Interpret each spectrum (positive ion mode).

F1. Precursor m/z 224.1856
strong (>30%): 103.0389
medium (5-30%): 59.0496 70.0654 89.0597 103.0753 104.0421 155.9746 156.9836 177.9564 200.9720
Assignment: [M+NH4]+ of C10H22O4; best candidate, uncertain: Triethylene glycol monobutyl ether, CCCCOCCOCCOCCO. The call may need more than this one scan. RT 57 s.
Fragment ions: 103.0753 = C5H11O2+; 103.0389 = C4H7O3+; 89.0597 = C4H9O2+; 59.0496 = C3H7O+
Possible structures for C10H22O4 [M+NH4]+ (probability): 0.65 Triethylene glycol monobutyl ether, CCCCOCCOCCOCCO; 0.35 something else

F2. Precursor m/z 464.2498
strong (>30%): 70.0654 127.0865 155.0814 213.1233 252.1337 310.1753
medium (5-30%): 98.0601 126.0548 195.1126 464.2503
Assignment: Likely NCC(=O)N1CCCC1C(=O)N1CCCC1C(=O)N1CCCC1C(=O)N1CCCC1C(=O)O or a close isomer (C22H33N5O6, [M+H]+). Class: Polypeptides. RT 58 s.
Fragment ions: 464.2503 = C22H34N5O6+ precursor; 310.1753 = C15H24N3O4+; 252.1337 = C12H18N3O3+; 213.1233 = C10H17N2O3+; 195.1126 = C10H15N2O2+; 155.0814 = C7H11N2O2+; 127.0865 = C6H11N2O+; 126.0548 = C6H8NO2+; 98.0601 = C5H8NO+; 70.0654 = C4H8N+
Possible structures for C22H33N5O6 [M+H]+ (probability): 0.75 NCC(=O)N1CCCC1C(=O)N1CCCC1C(=O)N1CCCC1C(=O)N1CCCC1C(=O)O; 0.25 something else

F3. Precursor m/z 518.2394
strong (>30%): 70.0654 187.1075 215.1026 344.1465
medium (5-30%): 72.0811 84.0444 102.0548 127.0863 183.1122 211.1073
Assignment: Low-mass fragments fit 102.0548 C4H8NO2+, 84.0444 C4H6NO+, 72.0811 C4H10N+, 70.0654 C4H8N+. No confident formula. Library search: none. RT 61 s.

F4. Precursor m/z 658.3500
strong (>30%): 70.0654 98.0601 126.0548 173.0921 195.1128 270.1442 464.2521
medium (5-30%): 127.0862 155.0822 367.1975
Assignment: Low-mass fragments fit 173.0921 C7H13N2O3+, 126.0548 C6H8NO2+, 98.0601 C5H8NO+, 70.0654 C4H8N+. No confident formula. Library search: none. RT 64 s.

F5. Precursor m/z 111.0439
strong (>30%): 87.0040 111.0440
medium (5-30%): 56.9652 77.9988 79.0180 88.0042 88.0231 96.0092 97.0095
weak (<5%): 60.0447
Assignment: Ion formula probably C6H7O2+. Possibly formed in the source. Much of the strong signal is not assigned to this ion. RT 67 s.

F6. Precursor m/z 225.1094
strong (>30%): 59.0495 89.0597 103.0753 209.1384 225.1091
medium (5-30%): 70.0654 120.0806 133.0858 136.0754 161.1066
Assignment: Ranked ion formulas (unconfirmed): C8H13N6O2+, score 0.58. The first would be C8H12N6O2 as [M+H]+. Under C8H13N6O2+: assigned ions: 70.0654 C4H8N+, 59.0495 C3H7O+. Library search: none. RT 68 s.

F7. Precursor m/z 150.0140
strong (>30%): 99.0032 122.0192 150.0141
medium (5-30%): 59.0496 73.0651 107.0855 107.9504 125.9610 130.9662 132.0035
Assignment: Neutral losses: H2O to 132.0035, CO to 122.0192. No confident formula. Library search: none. RT 72 s.

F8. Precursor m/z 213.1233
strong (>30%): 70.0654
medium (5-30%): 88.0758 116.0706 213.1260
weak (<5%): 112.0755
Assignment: Tentatively Pro-Pro, O=C(O)C1CCCN1C(=O)C1CCCN1 or a related isomer (C10H16N2O3, [M+H]+). Class: Carboxylic acids and derivatives. RT 75 s.
Fragment ions: 116.0706 = C5H10NO2+ loss of C5H7NO; 112.0755 = C6H10NO+; 88.0758 = C4H10NO+; 70.0654 = C4H8N+
Possible structures for C10H16N2O3 [M+H]+ (probability): 0.56 Pro-Pro, O=C(O)C1CCCN1C(=O)C1CCCN1; 0.44 something else

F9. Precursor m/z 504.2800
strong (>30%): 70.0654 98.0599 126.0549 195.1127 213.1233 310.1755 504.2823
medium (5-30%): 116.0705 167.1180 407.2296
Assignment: Tentatively O=C(O)C1CCCN1C(=O)C1CCCN1C(=O)C1CCCN1C(=O)C1CCCN1C(=O)C1CCCN1 or a related isomer (C25H37N5O6, [M+H]+). RT 75 s.
Fragment ions: 504.2823 = C25H38N5O6+ precursor; 407.2296 = C20H31N4O5+ loss of C5H7NO; 310.1755 = C15H24N3O4+; 213.1233 = C10H17N2O3+; 195.1127 = C10H15N2O2+; 167.1180 = C9H15N2O+; 126.0549 = C6H8NO2+; 116.0705 = C5H10NO2+; 98.0599 = C5H8NO+; 70.0654 = C4H8N+
Possible structures for C25H37N5O6 [M+H]+ (probability): 0.58 O=C(O)C1CCCN1C(=O)C1CCCN1C(=O)C1CCCN1C(=O)C1CCCN1C(=O)C1CCCN1; 0.42 something else

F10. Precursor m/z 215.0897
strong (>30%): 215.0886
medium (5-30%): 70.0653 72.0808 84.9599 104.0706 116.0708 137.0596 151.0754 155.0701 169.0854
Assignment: Neutral losses: CH2O2 to 169.0854. Low-mass fragments fit 155.0701 C8H11O3+, 104.0706 C4H10NO2+, 72.0808 C4H10N+, 70.0653 C4H8N+. No confident formula. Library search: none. RT 78 s.

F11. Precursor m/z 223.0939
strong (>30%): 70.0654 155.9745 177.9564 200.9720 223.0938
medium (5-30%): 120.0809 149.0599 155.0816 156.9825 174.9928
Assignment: Low-mass fragments fit 155.0816 C7H11N2O2+, 120.0809 C8H10N+, 70.0654 C4H8N+. No confident formula. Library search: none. RT 78 s.

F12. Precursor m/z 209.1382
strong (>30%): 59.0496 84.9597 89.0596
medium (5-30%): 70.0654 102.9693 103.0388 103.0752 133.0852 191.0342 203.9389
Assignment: Low-mass fragments fit 103.0752 C5H11O2+, 89.0596 C4H9O2+, 70.0654 C4H8N+, 59.0496 C3H7O+. No confident formula. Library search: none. RT 79 s.

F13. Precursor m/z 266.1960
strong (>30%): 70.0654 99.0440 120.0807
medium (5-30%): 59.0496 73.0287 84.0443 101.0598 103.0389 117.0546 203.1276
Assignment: Ion formula probably C12H28NO5+. RT 81 s.
Fragment ions: 203.1276 = C10H19O4+ loss of C2H9NO; 120.0807 = C8H10N+; 117.0546 = C5H9O3+; 103.0389 = C4H7O3+; 101.0598 = C5H9O2+; 99.0440 = C5H7O2+; 84.0443 = C4H6NO+; 73.0287 = C3H5O2+; 70.0654 = C4H8N+; 59.0496 = C3H7O+

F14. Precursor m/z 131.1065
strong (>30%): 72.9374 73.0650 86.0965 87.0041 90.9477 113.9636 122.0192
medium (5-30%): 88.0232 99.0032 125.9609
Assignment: Low-mass fragments fit 86.0965 C5H12N+, 73.0650 C4H9O+. No confident formula. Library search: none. RT 83 s.

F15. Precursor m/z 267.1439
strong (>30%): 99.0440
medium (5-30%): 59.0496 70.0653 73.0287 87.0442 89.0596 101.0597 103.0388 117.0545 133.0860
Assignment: Low-mass fragments fit 133.0860 C6H13O3+, 117.0545 C5H9O3+, 103.0388 C4H7O3+, 101.0597 C5H9O2+, 89.0596 C4H9O2+, 87.0442 C4H7O2+, 73.0287 C3H5O2+, 70.0653 C4H8N+, 59.0496 C3H7O+. Ranked ion formulas (unconfirmed): C12H19N4O3+, score 0.12. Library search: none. RT 83 s.

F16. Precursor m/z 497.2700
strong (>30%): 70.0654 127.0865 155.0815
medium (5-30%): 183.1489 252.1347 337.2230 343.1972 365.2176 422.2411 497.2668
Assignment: Tentatively CC(NC(=O)C1CCCN1C(=O)CNC(=O)C(NC(=O)C1CCCN1C(=O)CN)C(C)C)C(=O)O or a related isomer (C22H36N6O7, [M+H]+). Class: Polypeptides. RT 84 s.
Fragment ions: 497.2668 = C22H37N6O7+ precursor; 365.2176 = C18H29N4O4+; 343.1972 = C15H27N4O5+; 252.1347 = C12H18N3O3+; 183.1489 = C10H19N2O+; 155.0815 = C7H11N2O2+; 127.0865 = C6H11N2O+; 70.0654 = C4H8N+
Possible structures for C22H36N6O7 [M+H]+ (probability): 0.63 CC(NC(=O)C1CCCN1C(=O)CNC(=O)C(NC(=O)C1CCCN1C(=O)CN)C(C)C)C(=O)O; 0.37 something else

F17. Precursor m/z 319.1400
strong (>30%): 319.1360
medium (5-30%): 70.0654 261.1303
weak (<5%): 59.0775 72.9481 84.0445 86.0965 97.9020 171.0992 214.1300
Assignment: Low-mass fragments fit 86.0965 C5H12N+, 84.0445 C4H6NO+, 70.0654 C4H8N+. No confident formula. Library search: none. RT 85 s.

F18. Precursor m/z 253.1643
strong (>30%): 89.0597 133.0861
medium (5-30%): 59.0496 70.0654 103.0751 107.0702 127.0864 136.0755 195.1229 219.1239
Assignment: Low-mass fragments fit 133.0861 C6H13O3+, 127.0864 C6H11N2O+, 107.0702 C4H11O3+, 89.0597 C4H9O2+, 70.0654 C4H8N+, 59.0496 C3H7O+. No confident formula. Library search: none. RT 86 s.

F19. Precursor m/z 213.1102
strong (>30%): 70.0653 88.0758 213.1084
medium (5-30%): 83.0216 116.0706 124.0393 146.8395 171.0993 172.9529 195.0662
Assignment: Low-mass fragments fit 88.0758 C4H10NO+, 70.0653 C4H8N+. No confident formula. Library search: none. RT 87 s.

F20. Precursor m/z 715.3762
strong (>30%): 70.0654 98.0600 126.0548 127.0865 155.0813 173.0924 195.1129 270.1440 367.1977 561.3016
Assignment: Low-mass fragments fit 155.0813 C7H11N2O2+, 127.0865 C6H11N2O+, 126.0548 C6H8NO2+, 98.0600 C5H8NO+, 70.0654 C4H8N+. Ranked ion formulas (unconfirmed): C36H56N2NaO11+, score 0.08. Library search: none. RT 87 s.

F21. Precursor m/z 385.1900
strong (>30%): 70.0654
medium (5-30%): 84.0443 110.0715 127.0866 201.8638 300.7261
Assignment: Low-mass fragments fit 127.0866 C6H11N2O+, 84.0443 C4H6NO+, 70.0654 C4H8N+. Ranked ion formulas (unconfirmed): C25H25N2O2+, score 0.23; C17H29N4O4S+, score 0.12. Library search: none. RT 88 s.

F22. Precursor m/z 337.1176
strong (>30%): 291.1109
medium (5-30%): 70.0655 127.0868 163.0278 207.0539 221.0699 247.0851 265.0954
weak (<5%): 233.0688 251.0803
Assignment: Low-mass fragments fit 127.0868 C6H11N2O+, 70.0655 C4H8N+. Ranked ion formulas (unconfirmed): C11H21N4O6S+, score 0.25. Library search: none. RT 94 s.

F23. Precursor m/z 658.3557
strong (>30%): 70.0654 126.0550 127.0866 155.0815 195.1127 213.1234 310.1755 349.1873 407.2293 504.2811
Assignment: Ion C32H48N7O8+, likely [M+H]+ of C32H47N7O8; structure open. Class: Polypeptides. RT 95 s.
Fragment ions: 504.2811 = C25H38N5O6+; 407.2293 = C20H31N4O5+; 310.1755 = C15H24N3O4+; 213.1234 = C10H17N2O3+; 195.1127 = C10H15N2O2+; 155.0815 = C7H11N2O2+; 127.0866 = C6H11N2O+; 126.0550 = C6H8NO2+; 70.0654 = C4H8N+
Possible structures for C32H47N7O8 [M+H]+ (probability): 0.20 NCC(=O)N1CCCC1C(=O)N1CCCC1C(=O)N1CCCC1C(=O)N1CCCC1C(=O)N1CCCC1C(=O)N1CCCC1C(=O)O (in silico); 0.80 something else

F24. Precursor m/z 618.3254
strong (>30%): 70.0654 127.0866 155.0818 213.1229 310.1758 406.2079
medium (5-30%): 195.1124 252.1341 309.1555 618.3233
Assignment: Low-mass fragments fit 155.0818 C7H11N2O2+, 127.0866 C6H11N2O+, 70.0654 C4H8N+. No confident formula. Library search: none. RT 100 s.

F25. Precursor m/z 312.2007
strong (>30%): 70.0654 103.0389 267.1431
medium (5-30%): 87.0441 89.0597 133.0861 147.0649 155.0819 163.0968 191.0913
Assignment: Neutral losses: C2H7N to 267.1431. Low-mass fragments fit 133.0861 C6H13O3+, 103.0389 C4H7O3+, 89.0597 C4H9O2+, 87.0441 C4H7O2+, 70.0654 C4H8N+. Ranked ion formulas (unconfirmed): C13H30NO7+, score 0.32. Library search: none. RT 100 s.

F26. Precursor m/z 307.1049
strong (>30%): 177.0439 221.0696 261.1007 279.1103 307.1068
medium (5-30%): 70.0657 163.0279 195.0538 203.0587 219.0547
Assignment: Reads as metal adduct ion. RT 103 s.

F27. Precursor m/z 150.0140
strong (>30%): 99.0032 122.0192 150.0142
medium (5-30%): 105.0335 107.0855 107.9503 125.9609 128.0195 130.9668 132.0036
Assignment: Neutral losses: H2O to 132.0036, CO to 122.0192. No confident formula. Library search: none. RT 103 s.

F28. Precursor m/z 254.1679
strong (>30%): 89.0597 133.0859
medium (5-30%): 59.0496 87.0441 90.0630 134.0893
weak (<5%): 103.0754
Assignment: No confident formula. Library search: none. RT 105 s.

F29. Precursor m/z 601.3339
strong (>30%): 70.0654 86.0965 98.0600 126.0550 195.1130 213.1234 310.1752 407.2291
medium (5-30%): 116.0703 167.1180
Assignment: Tentatively O=C(O)C1CCCN1C(=O)C1CCCN1C(=O)C1CCCN1C(=O)C1CCCN1C(=O)C1CCCN1C(=O)C1CCCN1 or a related isomer (C30H44N6O7, [M+H]+). RT 107 s.
Fragment ions: 407.2291 = C20H31N4O5+; 310.1752 = C15H24N3O4+; 213.1234 = C10H17N2O3+; 195.1130 = C10H15N2O2+; 167.1180 = C9H15N2O+; 126.0550 = C6H8NO2+; 116.0703 = C5H10NO2+; 98.0600 = C5H8NO+; 86.0965 = C5H12N+; 70.0654 = C4H8N+
Possible structures for C30H44N6O7 [M+H]+ (probability): 0.43 O=C(O)C1CCCN1C(=O)C1CCCN1C(=O)C1CCCN1C(=O)C1CCCN1C(=O)C1CCCN1C(=O)C1CCCN1; 0.57 something else

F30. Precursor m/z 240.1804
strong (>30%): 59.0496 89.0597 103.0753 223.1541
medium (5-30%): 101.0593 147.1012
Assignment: [M+NH4]+ of C10H22O5, probably Tetraglyme, COCCOCCOCCOCCOC. Class: Organooxygen compounds. RT 108 s.
Fragment ions: 223.1541 = C10H23O5+ loss of NH3; 147.1012 = C7H15O3+ loss of C3H11NO2; 103.0753 = C5H11O2+; 101.0593 = C5H9O2+; 89.0597 = C4H9O2+; 59.0496 = C3H7O+
Possible structures for C10H22O5 [M+NH4]+ (probability): 0.85 Tetraglyme, COCCOCCOCCOCCOC; 0.15 something else

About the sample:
Organism or sample type: Homo sapiens
Acquired on: Q Exactive
Study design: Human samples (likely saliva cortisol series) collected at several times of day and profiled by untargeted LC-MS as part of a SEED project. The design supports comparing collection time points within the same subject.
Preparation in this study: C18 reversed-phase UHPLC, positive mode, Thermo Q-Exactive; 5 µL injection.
Time: 12:00
Method: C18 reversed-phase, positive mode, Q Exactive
Study: SEED - - part 1 Jan 2018
MassIVE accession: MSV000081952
